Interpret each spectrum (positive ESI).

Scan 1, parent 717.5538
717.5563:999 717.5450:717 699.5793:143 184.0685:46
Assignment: Tentative composition C39H78N2O7P+. This scan alone may not settle the call. Retention time: 7.1 min.

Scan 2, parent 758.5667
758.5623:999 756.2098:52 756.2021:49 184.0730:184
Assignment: Likely formula C42H80NO8P ([M+H]+, ion C42H81NO8P+). Retention time: 9.4 min.

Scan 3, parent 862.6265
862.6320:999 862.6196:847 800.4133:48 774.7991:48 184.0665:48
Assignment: Tentative composition C50H89NO8P+. Retention time: 12.6 min.

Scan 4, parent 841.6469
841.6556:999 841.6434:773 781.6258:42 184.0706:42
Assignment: Tentative composition C47H90N2O8P+. Retention time: 13.3 min.
Assigned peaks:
- m/z 841.6434 C47H90N2O8P+ (precursor)
- m/z 781.6258 C45H86N2O6P+

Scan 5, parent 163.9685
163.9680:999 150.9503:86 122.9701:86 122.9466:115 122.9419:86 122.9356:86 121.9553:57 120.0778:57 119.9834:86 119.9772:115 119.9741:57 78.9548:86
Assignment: Reads as inorganic or metal-containing ion. Retention time: 16.6 min.

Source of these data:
Sample origin: Homo sapiens
Preparation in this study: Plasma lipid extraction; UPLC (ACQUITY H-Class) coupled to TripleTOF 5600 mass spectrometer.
Material: plasma
Clinical group: healthy control
Study: Comparable plasma lipid changes in patients with high-grade cervical intraepithelial neoplasia and patients with cervical cancer
MassIVE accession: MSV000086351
